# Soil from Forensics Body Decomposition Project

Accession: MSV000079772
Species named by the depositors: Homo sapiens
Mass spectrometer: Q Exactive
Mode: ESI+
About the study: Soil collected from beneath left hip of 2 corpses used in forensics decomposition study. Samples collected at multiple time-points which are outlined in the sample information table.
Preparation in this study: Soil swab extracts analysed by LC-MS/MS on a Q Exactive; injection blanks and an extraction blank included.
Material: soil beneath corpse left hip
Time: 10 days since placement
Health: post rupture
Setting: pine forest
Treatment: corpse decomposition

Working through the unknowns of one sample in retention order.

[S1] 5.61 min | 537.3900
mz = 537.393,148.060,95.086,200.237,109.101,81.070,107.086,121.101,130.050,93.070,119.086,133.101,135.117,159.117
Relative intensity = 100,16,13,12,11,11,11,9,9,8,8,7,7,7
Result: Ranked ion formulas (unconfirmed): C30H53N2O6+ 0.28. Low-mass fragments fit 130.050 C5H8NO3+, 119.086 C9H11+, 109.101 C8H13+, 107.086 C8H11+, 95.086 C7H11+, 93.070 C7H9+, 81.070 C6H9+.

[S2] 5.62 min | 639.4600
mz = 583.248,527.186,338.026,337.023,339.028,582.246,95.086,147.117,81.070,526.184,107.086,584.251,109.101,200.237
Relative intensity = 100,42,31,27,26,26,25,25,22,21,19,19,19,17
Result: Low-mass fragments fit 109.101 C8H13+, 107.086 C8H11+, 95.086 C7H11+, 81.070 C6H9+.

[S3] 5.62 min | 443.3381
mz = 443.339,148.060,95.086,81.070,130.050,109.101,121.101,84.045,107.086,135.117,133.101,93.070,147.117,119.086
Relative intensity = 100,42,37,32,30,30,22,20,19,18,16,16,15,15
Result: Low-mass fragments fit 130.050 C5H8NO3+, 119.086 C9H11+, 109.101 C8H13+, 107.086 C8H11+, 95.086 C7H11+, 93.070 C7H9+, 84.045 C4H6NO+, 81.070 C6H9+. Often a marker: 84.045 (glutamate or glutamine fragment); isomers are possible.

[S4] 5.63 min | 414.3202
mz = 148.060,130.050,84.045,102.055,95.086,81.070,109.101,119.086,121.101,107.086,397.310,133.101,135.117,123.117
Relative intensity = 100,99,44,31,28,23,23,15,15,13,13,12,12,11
label = C5H10NO4+,C5H8NO3+,C4H6NO+,C4H8NO2+,C7H11+,C6H9+,C8H13+,C9H11+,-,C8H11+,-,-,-,C9H15+
Result: [M+H]+ of C23H43NO5; a weak lead is Glu-C18:0, CCCCCCCCCCCCCCCCCC(=O)NC(CCC(=O)O)C(=O)O or something close to it. Class: Carboxylic acids and derivatives.
Ranked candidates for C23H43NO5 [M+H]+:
Glu-C18:0, CCCCCCCCCCCCCCCCCC(=O)NC(CCC(=O)O)C(=O)O: 0.56
not listed: 0.44

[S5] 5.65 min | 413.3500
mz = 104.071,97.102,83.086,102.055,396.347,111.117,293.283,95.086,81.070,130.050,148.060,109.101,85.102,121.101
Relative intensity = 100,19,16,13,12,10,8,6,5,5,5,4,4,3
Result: Low-mass fragments fit 111.117 C8H15+, 104.071 C4H10NO2+, 102.055 C4H8NO2+, 97.102 C7H13+, 95.086 C7H11+, 83.086 C6H11+, 81.070 C6H9+.

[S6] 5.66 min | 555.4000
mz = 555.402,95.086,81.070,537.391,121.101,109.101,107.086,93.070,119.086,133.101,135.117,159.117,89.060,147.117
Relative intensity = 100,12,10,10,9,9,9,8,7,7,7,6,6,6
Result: Ranked ion formulas (unconfirmed): C30H55N2O7+ 0.77. If right, neutral C30H54N2O7, [M+H]+. Under C30H55N2O7+: main product ions: 537.391 C30H53N2O6+, 119.086 C9H11+, 109.101 C8H13+, 107.086 C8H11+, 95.086 C7H11+, 93.070 C7H9+, 81.070 C6H9+. Neutral losses: H2O to 537.391.

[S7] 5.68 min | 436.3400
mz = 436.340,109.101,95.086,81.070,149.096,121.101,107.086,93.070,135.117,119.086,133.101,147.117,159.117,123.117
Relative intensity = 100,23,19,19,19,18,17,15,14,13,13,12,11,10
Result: Low-mass fragments fit 123.117 C9H15+, 119.086 C9H11+, 109.101 C8H13+, 107.086 C8H11+, 95.086 C7H11+, 93.070 C7H9+, 81.070 C6H9+.

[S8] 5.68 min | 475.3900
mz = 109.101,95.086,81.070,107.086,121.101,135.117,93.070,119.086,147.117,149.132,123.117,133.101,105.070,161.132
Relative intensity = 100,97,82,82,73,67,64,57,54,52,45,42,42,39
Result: Ranked ion formulas (unconfirmed): C29H51N2O3+ 0.57; C34H51O+ 0.27. If right, neutral C29H50N2O3, [M+H]+. Under C29H51N2O3+: fragment formulas: 161.132 C12H17+, 149.132 C11H17+, 123.117 C9H15+, 119.086 C9H11+, 109.101 C8H13+, 107.086 C8H11+, 105.070 C8H9+, 95.086 C7H11+, 93.070 C7H9+, 81.070 C6H9+.

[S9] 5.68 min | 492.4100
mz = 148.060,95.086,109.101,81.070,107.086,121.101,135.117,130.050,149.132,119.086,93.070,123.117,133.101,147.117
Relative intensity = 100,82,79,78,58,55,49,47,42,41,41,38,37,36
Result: Low-mass fragments fit 149.132 C11H17+, 130.050 C5H8NO3+, 123.117 C9H15+, 119.086 C9H11+, 109.101 C8H13+, 107.086 C8H11+, 95.086 C7H11+, 93.070 C7H9+, 81.070 C6H9+.

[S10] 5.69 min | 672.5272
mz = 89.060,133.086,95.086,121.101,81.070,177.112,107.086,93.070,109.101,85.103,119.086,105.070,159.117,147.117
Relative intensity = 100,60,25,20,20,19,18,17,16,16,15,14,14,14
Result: Low-mass fragments fit 119.086 C9H11+, 109.101 C8H13+, 107.086 C8H11+, 105.070 C8H9+, 95.086 C7H11+, 93.070 C7H9+, 89.060 C4H9O2+, 81.070 C6H9+. Often a marker: 89.060 (polyethylene glycol unit); isomers are possible.

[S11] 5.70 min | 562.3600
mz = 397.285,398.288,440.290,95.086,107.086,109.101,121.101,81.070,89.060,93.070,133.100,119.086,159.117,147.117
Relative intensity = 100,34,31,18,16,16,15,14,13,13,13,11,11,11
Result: Ranked ion formulas (unconfirmed): C27H53N3O7P+ 0.16. Low-mass fragments fit 119.086 C9H11+, 109.101 C8H13+, 107.086 C8H11+, 95.086 C7H11+, 93.070 C7H9+, 89.060 C4H9O2+, 81.070 C6H9+.

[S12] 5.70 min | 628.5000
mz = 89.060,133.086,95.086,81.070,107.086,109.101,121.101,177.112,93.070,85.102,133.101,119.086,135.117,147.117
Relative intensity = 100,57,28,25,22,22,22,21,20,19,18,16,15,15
label = C4H9O2+,-,C7H11+,C6H9+,C8H11+,C8H13+,-,C8H17O4+,C7H9+,C6H13+,-,C9H11+,-,-
Result: [M+NH4]+ of C32H66O10; a weak lead is CCCCCCCCCCCCCCOCCOCCOCCOCCOCCOCCOCCOCCOCCO or something close to it. Class: Organooxygen compounds. A better scan would help confirm this.
Ranked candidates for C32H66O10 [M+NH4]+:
CCCCCCCCCCCCCCOCCOCCOCCOCCOCCOCCOCCOCCOCCO: 0.60
not listed: 0.40

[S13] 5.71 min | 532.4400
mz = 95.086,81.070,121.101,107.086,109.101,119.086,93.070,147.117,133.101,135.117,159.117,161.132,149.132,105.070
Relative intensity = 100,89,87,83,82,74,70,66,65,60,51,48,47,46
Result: Ranked ion formulas (unconfirmed): C30H62NO4S+ 0.68. If right, neutral C30H61NO4S, [M+H]+. Under C30H62NO4S+: fragment formulas: 161.132 C12H17+, 149.132 C11H17+, 119.086 C9H11+, 109.101 C8H13+, 107.086 C8H11+, 105.070 C8H9+, 95.086 C7H11+, 93.070 C7H9+, 81.070 C6H9+.

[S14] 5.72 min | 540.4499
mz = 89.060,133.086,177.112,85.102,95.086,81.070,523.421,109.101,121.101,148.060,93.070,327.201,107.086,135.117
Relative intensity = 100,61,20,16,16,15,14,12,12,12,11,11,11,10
label = -,-,-,C6H13+,C7H11+,C6H9+,C28H59O8+ (loss of NH3),C8H13+,-,-,C7H9+,C14H31O8+,C8H11+,-
Result: Likely formula C28H58O8 ([M+NH4]+, ion C28H62NO8+). A better scan would help confirm this.
Ranked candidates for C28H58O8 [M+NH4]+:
CCCCCCCCCCCCCCOCCOCCOCCOCCOCCOCCOCCO: 0.37
not listed: 0.63

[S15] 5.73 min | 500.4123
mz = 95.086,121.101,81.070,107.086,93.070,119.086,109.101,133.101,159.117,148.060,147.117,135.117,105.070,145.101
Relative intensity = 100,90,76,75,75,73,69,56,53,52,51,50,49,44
label = C7H11+,-,C6H9+,C8H11+,C7H9+,C9H11+,C8H13+,-,-,-,-,-,C8H9+,-
Result: Best ion formula, uncertain: C32H54NO3+.
